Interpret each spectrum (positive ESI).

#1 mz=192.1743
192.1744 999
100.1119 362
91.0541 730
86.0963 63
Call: Tentatively Benzyl-triethylammonium, CC[N+](CC)(CC)Cc1ccccc1 or a related isomer (C13H22N, [M]+). Class: Benzene and substituted derivatives. Elutes at 157 s.
Annotated peaks: 192.1744 = C13H22N+ (precursor); 100.1119 = C6H14N+ loss of C7H8; 91.0541 = C7H7+; 86.0963 = C5H12N+
Candidates for C13H22N [M]+, with the chance of each: 47% Benzyl-triethylammonium, CC[N+](CC)(CC)Cc1ccccc1; 53% something else

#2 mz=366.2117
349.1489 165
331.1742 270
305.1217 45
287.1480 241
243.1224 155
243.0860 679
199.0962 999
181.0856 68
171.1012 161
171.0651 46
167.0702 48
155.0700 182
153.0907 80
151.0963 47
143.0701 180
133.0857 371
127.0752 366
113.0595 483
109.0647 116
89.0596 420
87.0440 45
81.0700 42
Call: Ion C16H32NO8+, likely [M+NH4]+ of C16H28O8; structure open. A better scan would help confirm this. Elutes at 154 s.
Annotated peaks: 331.1742 = C16H27O7+ loss of H2O + NH3; 287.1480 = C14H23O6+ loss of C2H9NO2; 199.0962 = C10H15O4+; 181.0856 = C10H13O3+; 171.1012 = C9H15O3+; 171.0651 = C8H11O4+; 167.0702 = C9H11O3+; 155.0700 = C8H11O3+; 153.0907 = C9H13O2+; 151.0963 = C6H15O4+; 143.0701 = C7H11O3+; 133.0857 = C6H13O3+; 127.0752 = C7H11O2+; 113.0595 = C6H9O2+; 109.0647 = C7H9O+; 89.0596 = C4H9O2+; 87.0440 = C4H7O2+; 81.0700 = C6H9+

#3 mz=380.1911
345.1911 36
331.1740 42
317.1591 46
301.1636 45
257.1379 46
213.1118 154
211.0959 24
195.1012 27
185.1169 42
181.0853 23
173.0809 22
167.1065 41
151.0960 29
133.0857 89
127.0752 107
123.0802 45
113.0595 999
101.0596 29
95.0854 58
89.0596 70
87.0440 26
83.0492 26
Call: Best ion formula, uncertain: C16H30NO9+. Elutes at 168 s.
Annotated peaks: 317.1591 = C15H25O7+ loss of CH5NO2; 301.1636 = C15H25O6+ loss of CH5NO3; 257.1379 = C13H21O5+; 213.1118 = C11H17O4+; 185.1169 = C10H17O3+; 167.1065 = C10H15O2+; 133.0857 = C6H13O3+; 127.0752 = C7H11O2+; 123.0802 = C8H11O+; 113.0595 = C6H9O2+; 95.0854 = C7H11+; 89.0596 = C4H9O2+

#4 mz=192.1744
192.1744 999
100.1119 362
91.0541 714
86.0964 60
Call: Tentatively Benzyl-triethylammonium, CC[N+](CC)(CC)Cc1ccccc1 or a related isomer (C13H22N, [M]+). Class: Benzene and substituted derivatives. Elutes at 144 s.
Annotated peaks: 192.1744 = C13H22N+ (precursor); 100.1119 = C6H14N+ loss of C7H8; 91.0541 = C7H7+; 86.0964 = C5H12N+
Candidates for C13H22N [M]+, with the chance of each: 47% Benzyl-triethylammonium, CC[N+](CC)(CC)Cc1ccccc1; 53% something else

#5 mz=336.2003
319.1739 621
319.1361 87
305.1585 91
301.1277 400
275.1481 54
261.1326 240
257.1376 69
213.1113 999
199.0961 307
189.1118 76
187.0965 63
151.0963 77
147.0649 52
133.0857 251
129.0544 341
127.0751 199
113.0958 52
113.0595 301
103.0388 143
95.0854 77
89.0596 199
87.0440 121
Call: Ion C15H30NO7+, likely [M+NH4]+ of C15H26O7; structure open. A better scan would help confirm this. Elutes at 152 s.
Annotated peaks: 319.1739 = C15H27O7+ loss of NH3; 305.1585 = C14H25O7+ loss of CH5N; 275.1481 = C13H23O6+ loss of C2H7NO; 261.1326 = C12H21O6+ loss of C3H9NO; 257.1376 = C13H21O5+ loss of C2H9NO2; 189.1118 = C9H17O4+; 187.0965 = C9H15O4+; 151.0963 = C6H15O4+; 147.0649 = C6H11O4+; 133.0857 = C6H13O3+; 129.0544 = C6H9O3+; 127.0751 = C7H11O2+; 113.0958 = C7H13O+; 113.0595 = C6H9O2+; 103.0388 = C4H7O3+; 95.0854 = C7H11+; 89.0596 = C4H9O2+; 87.0440 = C4H7O2+

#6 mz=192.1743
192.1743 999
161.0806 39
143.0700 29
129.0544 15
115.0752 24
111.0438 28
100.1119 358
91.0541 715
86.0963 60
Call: Tentatively Benzyl-triethylammonium, CC[N+](CC)(CC)Cc1ccccc1 or a related isomer (C13H22N, [M]+). Class: Benzene and substituted derivatives. Elutes at 164 s.
Annotated peaks: 192.1743 = C13H22N+ (precursor); 100.1119 = C6H14N+ loss of C7H8; 91.0541 = C7H7+; 86.0963 = C5H12N+
Candidates for C13H22N [M]+, with the chance of each: 47% Benzyl-triethylammonium, CC[N+](CC)(CC)Cc1ccccc1; 53% something else

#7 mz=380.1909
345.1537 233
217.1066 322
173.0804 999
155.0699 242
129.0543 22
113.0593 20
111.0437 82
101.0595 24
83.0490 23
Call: [M+NH4]+ of C16H26O9, probably O=C(O)CCCCC(=O)OCCOCCOC(=O)CCCCC(=O)O. Class: Carboxylic acids and derivatives. Elutes at 162 s.
Annotated peaks: 345.1537 = C16H25O8+ loss of H2O + NH3; 217.1066 = C10H17O5+ (piece *CCOCCOC(=O)CCCCC(=O)O); 173.0804 = C8H13O4+ (piece *CCOC(=O)CCCCC(=O)O); 155.0699 = C8H11O3+; 111.0437 = C6H7O2+
Candidates for C16H26O9 [M+NH4]+, with the chance of each: 79% O=C(O)CCCCC(=O)OCCOCCOC(=O)CCCCC(=O)O; 21% something else

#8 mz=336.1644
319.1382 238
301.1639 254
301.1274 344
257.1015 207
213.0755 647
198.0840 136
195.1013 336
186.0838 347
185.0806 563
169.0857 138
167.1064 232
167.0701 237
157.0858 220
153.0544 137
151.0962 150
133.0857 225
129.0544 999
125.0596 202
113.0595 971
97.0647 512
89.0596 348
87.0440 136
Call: Ion C14H26NO8+, likely [M+NH4]+ of C14H22O8; structure open. Elutes at 144 s.
Annotated peaks: 319.1382 = C14H23O8+ loss of NH3; 301.1274 = C14H21O7+ loss of H2O + NH3; 257.1015 = C12H17O6+ loss of C2H9NO2; 195.1013 = C11H15O3+; 185.0806 = C9H13O4+; 169.0857 = C9H13O3+; 167.1064 = C10H15O2+; 167.0701 = C9H11O3+; 157.0858 = C8H13O3+; 153.0544 = C8H9O3+; 151.0962 = C6H15O4+; 133.0857 = C6H13O3+; 129.0544 = C6H9O3+; 125.0596 = C7H9O2+; 113.0595 = C6H9O2+; 97.0647 = C6H9O+; 89.0596 = C4H9O2+; 87.0440 = C4H7O2+

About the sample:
Sample origin: Homo sapiens
Instrument: Q Exactive
Clinical group: no disease reported
Material: tooth powder
Method: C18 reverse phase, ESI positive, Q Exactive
Extract: methanol-water (1:1)
Project: phase2 1000 teeth
